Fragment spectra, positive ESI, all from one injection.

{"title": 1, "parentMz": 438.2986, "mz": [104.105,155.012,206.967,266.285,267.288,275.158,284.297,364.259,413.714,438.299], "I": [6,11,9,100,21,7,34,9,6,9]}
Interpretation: Tentatively the lipid LPE O-16:1 (C21H44NO6P, [M+H]+). Elutes at 6.7 min.

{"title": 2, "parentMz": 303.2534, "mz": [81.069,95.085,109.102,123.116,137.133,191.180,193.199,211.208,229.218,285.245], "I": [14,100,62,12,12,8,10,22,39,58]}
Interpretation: Tentatively the lipid MG 14:0 (C17H34O4, [M+H]+). This scan alone may not settle the call. Elutes at 7.1 min.

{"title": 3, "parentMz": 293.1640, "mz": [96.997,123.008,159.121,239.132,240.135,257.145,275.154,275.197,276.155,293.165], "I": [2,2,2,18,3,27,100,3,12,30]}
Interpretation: Tentative formulas, best first: C19H21N2O+ 0.72. Top candidate: [M+H]+ of C19H20N2O. Mass differences fit H2O to 275.154. Elutes at 7.1 min.

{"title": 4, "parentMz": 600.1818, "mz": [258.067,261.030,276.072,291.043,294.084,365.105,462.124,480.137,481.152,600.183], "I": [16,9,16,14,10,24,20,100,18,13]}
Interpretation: Tentative formulas, best first: C28H30N3O12+ 0.10. Elutes at 0.6 min.

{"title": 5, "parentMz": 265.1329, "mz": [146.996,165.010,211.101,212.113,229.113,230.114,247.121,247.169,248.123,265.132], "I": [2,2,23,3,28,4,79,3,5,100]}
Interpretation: Ion formula probably C17H17N2O+. This scan alone may not settle the call. Elutes at 6.1 min.

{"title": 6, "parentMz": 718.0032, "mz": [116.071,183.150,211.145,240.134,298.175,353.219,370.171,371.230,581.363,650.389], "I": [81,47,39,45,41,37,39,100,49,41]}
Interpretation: Low-mass fragments fit 116.071 C5H10NO2+. Elutes at 3.4 min.

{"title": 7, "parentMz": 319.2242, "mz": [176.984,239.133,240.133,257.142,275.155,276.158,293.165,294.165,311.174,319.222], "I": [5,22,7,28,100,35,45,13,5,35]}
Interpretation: Composition C18H32NaO3+; not identified further. This ion alone may not settle the call. Some main peaks are unassigned, so the spectrum may be mixed. Elutes at 7.0 min.

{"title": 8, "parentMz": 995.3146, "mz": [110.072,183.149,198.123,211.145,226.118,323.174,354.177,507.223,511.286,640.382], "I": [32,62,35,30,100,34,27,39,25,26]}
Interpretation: Not annotated. Elutes at 5.1 min.

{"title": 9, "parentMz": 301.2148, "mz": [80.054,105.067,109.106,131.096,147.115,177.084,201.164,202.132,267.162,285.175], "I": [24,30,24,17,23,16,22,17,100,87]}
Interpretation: Ion formula probably C18H30NaO2+. This scan alone may not settle the call. Some main peaks are unassigned, so the spectrum may be mixed. Elutes at 7.7 min.

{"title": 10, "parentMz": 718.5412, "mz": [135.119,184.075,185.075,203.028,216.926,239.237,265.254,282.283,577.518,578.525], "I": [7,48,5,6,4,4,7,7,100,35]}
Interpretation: Composition C39H77NO8P+; not identified further. Class: Glycerophospholipids. This scan alone may not settle the call. Elutes at 8.4 min.

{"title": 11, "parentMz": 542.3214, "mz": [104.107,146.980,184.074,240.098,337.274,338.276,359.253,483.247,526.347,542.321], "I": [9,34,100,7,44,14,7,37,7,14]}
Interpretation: Ion formula probably C26H50NNaO7P+. Class: Glycerophospholipids. Elutes at 6.2 min.

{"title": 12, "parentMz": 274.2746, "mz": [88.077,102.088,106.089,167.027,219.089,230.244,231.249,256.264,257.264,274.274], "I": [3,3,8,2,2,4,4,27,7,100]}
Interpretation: Ion formula probably C16H36NO2+. Elutes at 5.3 min.
Chance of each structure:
0.28 Palmitic acid, CCCCCCCCCCCCCCCC(=O)O as [M+NH4]+
0.07 Lauryldiethanolamine, CCCCCCCCCCCCN(CCO)CCO as [M+H]+
0.65 none of these

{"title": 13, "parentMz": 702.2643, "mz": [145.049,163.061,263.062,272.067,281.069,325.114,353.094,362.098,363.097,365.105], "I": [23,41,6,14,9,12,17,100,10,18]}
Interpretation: No confident match or formula. Elutes at 0.6 min.

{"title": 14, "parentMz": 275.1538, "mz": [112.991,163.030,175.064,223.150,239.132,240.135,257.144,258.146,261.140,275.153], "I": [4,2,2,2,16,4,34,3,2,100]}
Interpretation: Mass differences fit H2O to 257.144, 2 H2O to 239.132. Elutes at 6.9 min.

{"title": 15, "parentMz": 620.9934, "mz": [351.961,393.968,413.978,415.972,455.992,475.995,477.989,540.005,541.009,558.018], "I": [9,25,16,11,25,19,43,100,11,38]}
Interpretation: Likely inorganic or metal-containing ion. Elutes at 3.1 min.

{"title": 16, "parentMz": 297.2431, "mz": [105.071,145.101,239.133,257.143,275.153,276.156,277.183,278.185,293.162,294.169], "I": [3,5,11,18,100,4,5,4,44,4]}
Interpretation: Composition C18H33O3+; not identified further. This scan alone may not settle the call. Some main peaks are unassigned, so the spectrum may be mixed. Elutes at 7.0 min.

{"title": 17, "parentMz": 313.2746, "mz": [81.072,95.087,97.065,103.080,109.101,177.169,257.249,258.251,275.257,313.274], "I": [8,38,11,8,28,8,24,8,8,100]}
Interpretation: Ion formula probably C19H37O3+. Elutes at 7.8 min.

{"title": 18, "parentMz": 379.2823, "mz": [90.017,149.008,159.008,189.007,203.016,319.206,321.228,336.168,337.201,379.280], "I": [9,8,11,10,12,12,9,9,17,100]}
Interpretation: Composition C21H40NaO4+; not identified further. This ion alone may not settle the call. Elutes at 8.1 min.

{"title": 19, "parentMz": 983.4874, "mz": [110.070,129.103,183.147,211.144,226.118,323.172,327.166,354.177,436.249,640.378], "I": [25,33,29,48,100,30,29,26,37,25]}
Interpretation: Low-mass fragments fit 129.103 C6H13N2O+. Elutes at 5.1 min.

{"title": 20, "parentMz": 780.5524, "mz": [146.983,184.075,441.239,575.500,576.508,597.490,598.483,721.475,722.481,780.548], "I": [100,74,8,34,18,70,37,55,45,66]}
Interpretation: Composition C42H80NNaO8P+; not identified further. Class: Glycerophospholipids. Elutes at 8.6 min.

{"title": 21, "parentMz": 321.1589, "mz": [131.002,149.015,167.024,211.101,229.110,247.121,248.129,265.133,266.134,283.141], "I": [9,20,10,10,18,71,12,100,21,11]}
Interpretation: Tentative formulas, best first: C16H27NaO3P+ 0.17. Elutes at 6.1 min.

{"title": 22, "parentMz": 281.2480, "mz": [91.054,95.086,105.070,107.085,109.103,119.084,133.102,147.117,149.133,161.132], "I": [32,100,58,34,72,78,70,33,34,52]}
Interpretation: Composition C18H33O2+; not identified further. This scan alone may not settle the call. Elutes at 8.1 min.

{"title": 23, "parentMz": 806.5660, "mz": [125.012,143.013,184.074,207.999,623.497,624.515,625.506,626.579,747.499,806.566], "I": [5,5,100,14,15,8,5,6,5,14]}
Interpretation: Likely the lipid PC 38:6 (C46H80NO8P, [M+H]+). Elutes at 9.1 min.

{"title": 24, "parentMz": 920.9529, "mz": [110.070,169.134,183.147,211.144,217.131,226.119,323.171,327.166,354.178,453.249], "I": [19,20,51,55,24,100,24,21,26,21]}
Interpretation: Low-mass fragments fit 169.134 C9H17N2O+. Elutes at 5.0 min.

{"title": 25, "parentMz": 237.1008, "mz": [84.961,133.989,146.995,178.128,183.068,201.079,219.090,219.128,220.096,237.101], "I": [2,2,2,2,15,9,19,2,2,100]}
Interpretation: Ion formula probably C15H13N2O+. This scan alone may not settle the call. Elutes at 5.1 min.

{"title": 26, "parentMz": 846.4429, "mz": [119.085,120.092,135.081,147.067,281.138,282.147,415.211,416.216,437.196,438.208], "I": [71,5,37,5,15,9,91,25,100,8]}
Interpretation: Ion formula probably C48H64NO12+. This ion alone may not settle the call. Elutes at 5.8 min.

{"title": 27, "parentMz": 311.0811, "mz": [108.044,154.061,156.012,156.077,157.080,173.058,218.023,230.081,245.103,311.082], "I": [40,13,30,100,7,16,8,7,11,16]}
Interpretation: Likely Sulfadimethoxine, COc1cc(NS(=O)(=O)c2ccc(N)cc2)nc(OC)n1 (C12H14N4O4S, [M+H]+). Class: Benzene and substituted derivatives. Elutes at 3.9 min.
Chance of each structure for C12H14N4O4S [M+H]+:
0.78 Sulfadimethoxine, COc1cc(NS(=O)(=O)c2ccc(N)cc2)nc(OC)n1
0.09 sulphamoprine, COc1cc(OC)nc(NS(=O)(=O)c2ccc(N)cc2)n1
0.05 Sulfadoxine, COc1ncnc(NS(=O)(=O)c2ccc(N)cc2)c1OC
0.08 none of these

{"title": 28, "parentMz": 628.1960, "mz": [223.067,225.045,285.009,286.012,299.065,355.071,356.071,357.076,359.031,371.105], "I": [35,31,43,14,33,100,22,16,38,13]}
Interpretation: Likely siloxane background ion. Elutes at 9.0 min.

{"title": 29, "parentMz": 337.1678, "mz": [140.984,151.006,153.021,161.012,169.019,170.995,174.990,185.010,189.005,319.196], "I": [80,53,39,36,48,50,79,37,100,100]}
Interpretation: Likely metal adduct ion. This scan alone may not settle the call. Elutes at 8.1 min.

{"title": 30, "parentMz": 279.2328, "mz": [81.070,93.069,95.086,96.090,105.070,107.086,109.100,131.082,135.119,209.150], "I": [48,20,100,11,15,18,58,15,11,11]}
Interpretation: Composition C18H31O2+; not identified further. This scan alone may not settle the call. Elutes at 7.7 min.

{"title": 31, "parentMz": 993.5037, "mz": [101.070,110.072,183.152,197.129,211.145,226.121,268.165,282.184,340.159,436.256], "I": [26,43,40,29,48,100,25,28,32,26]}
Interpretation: Low-mass fragments fit 101.070 C4H9N2O+. Elutes at 5.4 min.

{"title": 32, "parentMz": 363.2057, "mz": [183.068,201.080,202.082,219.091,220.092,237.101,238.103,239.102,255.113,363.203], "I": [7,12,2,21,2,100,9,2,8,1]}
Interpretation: Tentative formulas, best first: C23H27N2O2+ 0.42. Elutes at 5.1 min.

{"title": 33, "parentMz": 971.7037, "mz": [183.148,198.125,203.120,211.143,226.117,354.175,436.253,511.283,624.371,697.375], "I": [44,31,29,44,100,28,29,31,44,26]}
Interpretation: Unassigned. Elutes at 5.2 min.

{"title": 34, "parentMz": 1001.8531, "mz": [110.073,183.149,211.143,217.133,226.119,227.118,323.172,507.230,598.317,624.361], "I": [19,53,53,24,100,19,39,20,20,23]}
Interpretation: Ion formula probably C64H114NaO6+. This ion alone may not settle the call. Some main peaks are unassigned, so the spectrum may be mixed. Elutes at 5.1 min.

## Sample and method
Source: Homo sapiens
Acquired on: maXis
Extract: methanol-water (4:1)
Material: breast milk
Clinical group: healthy
Method: positive ESI, C18 RP-UPLC, maXis Impact, 10 uL injection
Repository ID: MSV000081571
